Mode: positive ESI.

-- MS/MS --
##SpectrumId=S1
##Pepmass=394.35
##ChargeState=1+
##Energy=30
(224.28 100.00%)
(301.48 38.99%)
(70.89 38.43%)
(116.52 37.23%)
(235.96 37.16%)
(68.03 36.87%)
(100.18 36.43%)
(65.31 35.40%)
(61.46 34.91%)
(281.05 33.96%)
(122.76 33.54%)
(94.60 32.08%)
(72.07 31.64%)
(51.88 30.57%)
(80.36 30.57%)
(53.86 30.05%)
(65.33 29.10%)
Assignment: The ion is C21H48NO5+. A better scan would help confirm this. tR 1170 s.

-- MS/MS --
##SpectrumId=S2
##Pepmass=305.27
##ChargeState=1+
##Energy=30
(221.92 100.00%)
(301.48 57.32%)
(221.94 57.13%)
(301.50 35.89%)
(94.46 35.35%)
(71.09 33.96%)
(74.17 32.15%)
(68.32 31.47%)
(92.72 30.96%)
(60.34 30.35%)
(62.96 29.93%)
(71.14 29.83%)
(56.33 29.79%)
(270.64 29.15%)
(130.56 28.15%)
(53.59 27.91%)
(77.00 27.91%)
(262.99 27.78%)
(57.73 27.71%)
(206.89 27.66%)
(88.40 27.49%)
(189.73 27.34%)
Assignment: The ion is C17H37O4+. A better scan would help confirm this. tR 1170 s.

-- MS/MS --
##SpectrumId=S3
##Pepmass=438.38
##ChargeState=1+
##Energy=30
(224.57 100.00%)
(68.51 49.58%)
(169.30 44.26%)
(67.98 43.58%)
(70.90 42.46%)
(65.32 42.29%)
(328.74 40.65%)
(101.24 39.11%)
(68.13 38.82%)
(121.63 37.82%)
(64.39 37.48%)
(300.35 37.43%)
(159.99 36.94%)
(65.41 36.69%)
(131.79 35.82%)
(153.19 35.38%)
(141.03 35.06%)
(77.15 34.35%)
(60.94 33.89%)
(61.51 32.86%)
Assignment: The ion is C23H52NO6+. A better scan would help confirm this. tR 1171 s.

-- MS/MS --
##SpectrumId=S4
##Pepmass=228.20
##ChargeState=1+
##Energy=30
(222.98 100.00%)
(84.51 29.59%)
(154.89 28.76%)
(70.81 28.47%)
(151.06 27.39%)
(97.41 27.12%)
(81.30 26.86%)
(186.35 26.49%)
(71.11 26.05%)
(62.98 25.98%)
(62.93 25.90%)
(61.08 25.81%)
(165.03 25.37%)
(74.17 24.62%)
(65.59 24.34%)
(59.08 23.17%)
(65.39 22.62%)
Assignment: The ion is C13H26NO2+. A better scan would help confirm this. tR 1171 s.

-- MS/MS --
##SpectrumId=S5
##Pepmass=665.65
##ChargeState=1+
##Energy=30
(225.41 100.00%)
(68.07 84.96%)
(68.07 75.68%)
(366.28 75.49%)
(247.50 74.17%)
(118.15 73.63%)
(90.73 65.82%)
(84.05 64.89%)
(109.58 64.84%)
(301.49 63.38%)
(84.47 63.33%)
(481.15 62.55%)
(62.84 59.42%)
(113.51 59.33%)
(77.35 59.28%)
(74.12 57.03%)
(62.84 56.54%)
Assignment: Tentative composition C42H85N2O3+. A better scan would help confirm this. tR 1172 s.

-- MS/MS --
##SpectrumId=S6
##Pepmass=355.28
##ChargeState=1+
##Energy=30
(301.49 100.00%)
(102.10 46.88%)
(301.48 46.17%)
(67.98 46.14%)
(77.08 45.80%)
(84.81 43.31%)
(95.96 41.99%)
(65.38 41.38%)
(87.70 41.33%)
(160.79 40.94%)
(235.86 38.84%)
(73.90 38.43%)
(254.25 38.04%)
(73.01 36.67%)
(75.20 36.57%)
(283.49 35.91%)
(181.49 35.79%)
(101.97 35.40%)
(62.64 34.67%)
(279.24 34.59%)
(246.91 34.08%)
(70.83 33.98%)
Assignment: Tentative composition C19H40NaO4+. Another ion of the same compound would help confirm this. tR 1172 s.

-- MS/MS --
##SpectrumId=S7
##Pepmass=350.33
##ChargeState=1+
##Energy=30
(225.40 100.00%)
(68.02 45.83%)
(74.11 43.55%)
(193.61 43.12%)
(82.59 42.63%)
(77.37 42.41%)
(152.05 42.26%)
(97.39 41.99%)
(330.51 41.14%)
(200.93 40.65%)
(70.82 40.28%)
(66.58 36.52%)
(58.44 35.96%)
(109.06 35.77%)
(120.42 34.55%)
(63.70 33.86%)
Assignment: Tentative composition C19H44NO4+. A better scan would help confirm this. tR 1172 s.

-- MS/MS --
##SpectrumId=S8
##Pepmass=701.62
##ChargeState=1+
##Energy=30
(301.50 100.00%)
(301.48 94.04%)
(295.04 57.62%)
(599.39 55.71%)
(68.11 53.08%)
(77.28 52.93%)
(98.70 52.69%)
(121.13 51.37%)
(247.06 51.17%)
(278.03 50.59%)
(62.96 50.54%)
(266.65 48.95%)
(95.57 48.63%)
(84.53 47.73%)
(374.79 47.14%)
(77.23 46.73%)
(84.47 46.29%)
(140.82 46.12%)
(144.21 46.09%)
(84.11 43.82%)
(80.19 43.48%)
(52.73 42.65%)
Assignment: The ion is C42H82N2NaO4+. Another ion of the same compound would help confirm this. tR 1173 s.

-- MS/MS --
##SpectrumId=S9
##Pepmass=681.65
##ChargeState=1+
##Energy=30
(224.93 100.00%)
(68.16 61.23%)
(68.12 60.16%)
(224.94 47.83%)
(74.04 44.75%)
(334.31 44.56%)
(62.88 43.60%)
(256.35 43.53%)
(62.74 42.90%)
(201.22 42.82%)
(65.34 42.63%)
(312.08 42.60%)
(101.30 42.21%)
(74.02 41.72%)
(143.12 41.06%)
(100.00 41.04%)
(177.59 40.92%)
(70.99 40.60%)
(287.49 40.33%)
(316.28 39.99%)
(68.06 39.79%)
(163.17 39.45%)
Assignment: The ion is C42H85N2O4+. A better scan would help confirm this. tR 1173 s.

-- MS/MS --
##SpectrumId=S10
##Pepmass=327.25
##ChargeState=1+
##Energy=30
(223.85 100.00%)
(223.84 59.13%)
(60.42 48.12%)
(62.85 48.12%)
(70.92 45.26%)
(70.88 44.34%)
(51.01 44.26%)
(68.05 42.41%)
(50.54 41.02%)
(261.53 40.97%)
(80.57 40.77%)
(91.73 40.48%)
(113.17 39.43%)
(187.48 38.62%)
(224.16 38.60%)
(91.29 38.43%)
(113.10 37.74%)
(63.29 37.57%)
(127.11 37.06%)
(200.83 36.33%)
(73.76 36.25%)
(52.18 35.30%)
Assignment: The ion is C17H36NaO4+. Another ion of the same compound would help confirm this. tR 1174 s.

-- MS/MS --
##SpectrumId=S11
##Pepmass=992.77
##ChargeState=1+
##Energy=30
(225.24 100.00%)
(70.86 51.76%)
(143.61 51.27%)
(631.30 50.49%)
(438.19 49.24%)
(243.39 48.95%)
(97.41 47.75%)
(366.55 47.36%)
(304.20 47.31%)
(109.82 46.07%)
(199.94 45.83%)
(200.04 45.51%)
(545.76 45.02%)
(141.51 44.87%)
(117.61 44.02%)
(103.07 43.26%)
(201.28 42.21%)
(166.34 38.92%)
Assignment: Tentative composition C63H103NNaO6+. Another ion of the same compound would help confirm this. tR 1174 s.

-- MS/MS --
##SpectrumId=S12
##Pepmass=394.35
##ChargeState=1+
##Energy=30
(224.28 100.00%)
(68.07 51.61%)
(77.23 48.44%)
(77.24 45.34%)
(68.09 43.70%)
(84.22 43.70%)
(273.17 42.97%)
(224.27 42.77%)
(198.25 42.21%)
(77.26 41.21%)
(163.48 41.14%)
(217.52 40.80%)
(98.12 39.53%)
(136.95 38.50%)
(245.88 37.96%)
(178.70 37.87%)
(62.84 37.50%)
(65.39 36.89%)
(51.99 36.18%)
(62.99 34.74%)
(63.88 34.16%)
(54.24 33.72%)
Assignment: The ion is C21H48NO5+. A better scan would help confirm this. tR 1175 s.

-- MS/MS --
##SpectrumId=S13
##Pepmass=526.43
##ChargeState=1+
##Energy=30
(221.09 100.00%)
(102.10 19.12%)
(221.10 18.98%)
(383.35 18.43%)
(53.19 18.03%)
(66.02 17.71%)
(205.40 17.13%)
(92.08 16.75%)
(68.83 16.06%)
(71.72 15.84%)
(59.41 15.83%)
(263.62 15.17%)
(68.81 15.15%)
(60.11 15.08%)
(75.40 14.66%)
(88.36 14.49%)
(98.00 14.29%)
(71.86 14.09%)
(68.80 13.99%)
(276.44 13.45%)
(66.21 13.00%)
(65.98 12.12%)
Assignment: The ion is C27H60NO8+. A better scan would help confirm this. tR 1175 s.

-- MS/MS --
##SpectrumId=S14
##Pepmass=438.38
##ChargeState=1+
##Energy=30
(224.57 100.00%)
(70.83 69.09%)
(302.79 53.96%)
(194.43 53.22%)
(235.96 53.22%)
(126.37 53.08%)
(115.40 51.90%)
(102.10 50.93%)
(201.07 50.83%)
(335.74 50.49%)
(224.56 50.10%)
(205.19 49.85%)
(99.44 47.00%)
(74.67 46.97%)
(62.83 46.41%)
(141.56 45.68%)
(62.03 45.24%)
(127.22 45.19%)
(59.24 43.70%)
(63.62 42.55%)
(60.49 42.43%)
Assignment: The ion is C23H52NO6+. A better scan would help confirm this. tR 1177 s.

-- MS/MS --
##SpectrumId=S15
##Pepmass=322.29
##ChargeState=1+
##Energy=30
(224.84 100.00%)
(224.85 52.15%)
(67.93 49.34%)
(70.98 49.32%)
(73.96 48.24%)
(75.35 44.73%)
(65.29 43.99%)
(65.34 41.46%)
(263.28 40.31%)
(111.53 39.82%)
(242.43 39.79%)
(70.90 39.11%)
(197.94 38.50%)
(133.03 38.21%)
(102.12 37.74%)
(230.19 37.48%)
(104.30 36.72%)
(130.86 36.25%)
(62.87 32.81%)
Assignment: The ion is C17H40NO4+. A better scan would help confirm this. tR 1177 s.

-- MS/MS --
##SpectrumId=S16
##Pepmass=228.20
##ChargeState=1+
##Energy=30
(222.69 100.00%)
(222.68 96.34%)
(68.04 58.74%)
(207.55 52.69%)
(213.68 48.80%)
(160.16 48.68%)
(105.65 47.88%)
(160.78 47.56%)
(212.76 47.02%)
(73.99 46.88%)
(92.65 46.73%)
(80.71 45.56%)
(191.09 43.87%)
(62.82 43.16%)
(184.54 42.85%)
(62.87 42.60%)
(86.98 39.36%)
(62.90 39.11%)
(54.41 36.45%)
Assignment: The ion is C13H26NO2+. A better scan would help confirm this. tR 1177 s.

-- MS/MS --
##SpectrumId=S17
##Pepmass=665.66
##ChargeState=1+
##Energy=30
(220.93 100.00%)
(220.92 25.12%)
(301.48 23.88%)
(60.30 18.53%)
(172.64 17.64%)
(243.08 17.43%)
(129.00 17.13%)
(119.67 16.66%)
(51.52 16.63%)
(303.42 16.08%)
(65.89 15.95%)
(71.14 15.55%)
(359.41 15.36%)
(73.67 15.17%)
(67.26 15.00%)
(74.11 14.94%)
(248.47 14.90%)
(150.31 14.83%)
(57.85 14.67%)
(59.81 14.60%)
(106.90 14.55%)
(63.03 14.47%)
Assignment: Tentative composition C42H85N2O3+. A better scan would help confirm this. tR 1178 s.

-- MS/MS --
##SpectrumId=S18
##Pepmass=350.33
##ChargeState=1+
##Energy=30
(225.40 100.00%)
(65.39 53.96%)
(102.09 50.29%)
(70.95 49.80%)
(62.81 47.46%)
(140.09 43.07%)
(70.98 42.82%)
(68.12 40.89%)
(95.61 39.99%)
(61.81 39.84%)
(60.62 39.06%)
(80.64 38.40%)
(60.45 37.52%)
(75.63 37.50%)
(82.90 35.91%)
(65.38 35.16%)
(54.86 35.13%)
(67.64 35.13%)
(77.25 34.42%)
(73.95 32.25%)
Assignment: Tentative composition C19H44NO4+. A better scan would help confirm this. tR 1178 s.

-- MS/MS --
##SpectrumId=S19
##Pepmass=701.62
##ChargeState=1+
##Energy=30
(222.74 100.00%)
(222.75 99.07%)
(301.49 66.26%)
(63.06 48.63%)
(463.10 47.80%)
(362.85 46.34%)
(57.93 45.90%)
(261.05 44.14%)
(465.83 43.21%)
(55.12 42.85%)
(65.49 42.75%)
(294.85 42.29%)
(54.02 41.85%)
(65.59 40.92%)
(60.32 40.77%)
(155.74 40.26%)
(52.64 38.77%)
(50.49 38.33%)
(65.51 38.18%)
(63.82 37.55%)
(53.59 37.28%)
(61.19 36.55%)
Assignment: The ion is C42H82N2NaO4+. Another ion of the same compound would help confirm this. tR 1178 s.

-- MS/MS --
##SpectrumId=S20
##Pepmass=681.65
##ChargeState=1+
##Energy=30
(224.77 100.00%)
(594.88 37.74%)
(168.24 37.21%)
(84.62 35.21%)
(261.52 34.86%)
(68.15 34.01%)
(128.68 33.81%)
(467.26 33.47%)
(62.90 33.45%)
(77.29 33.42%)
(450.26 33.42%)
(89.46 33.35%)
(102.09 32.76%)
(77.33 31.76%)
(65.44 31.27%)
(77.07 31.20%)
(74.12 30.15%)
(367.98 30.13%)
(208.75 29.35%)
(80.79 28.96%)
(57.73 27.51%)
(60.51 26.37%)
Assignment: The ion is C42H85N2O4+. A better scan would help confirm this. tR 1179 s.

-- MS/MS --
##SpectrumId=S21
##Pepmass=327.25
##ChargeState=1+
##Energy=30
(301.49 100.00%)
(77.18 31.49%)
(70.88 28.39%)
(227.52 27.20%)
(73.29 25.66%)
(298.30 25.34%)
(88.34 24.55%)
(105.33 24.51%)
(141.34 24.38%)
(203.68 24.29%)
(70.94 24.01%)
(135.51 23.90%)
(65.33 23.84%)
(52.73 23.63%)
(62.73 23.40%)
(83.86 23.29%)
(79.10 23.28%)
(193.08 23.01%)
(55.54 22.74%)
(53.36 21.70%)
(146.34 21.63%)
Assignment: The ion is C17H36NaO4+. Another ion of the same compound would help confirm this. tR 1180 s.

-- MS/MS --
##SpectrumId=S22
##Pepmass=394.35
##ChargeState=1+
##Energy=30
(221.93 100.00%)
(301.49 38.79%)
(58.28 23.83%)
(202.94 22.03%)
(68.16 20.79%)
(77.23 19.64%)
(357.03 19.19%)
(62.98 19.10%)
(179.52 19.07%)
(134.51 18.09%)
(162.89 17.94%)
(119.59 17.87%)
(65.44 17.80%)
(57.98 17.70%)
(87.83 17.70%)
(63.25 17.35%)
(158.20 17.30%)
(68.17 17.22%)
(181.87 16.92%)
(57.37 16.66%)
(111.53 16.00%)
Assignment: The ion is C21H48NO5+. A better scan would help confirm this. tR 1181 s.

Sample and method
Acquired on: Thermo Q Exactive HF-X Orbitrap
Study design: Lipidomics of plasma lipoprotein fractions separated by size exclusion chromatography from transgenic mice carrying human PNPLA3 I148M or wild-type PNPLA3. The aim is to compare triglyceride abundance across VLDL fractions to assess VLDL secretion differences.
Preparation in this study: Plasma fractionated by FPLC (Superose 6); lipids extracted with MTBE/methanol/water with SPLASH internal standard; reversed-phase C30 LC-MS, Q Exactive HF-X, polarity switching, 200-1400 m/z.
Sample: method: reversed phase C30, polarity switching; run type: pooled QC; material: Blood (plasma); sec fraction: QC Pool
Study: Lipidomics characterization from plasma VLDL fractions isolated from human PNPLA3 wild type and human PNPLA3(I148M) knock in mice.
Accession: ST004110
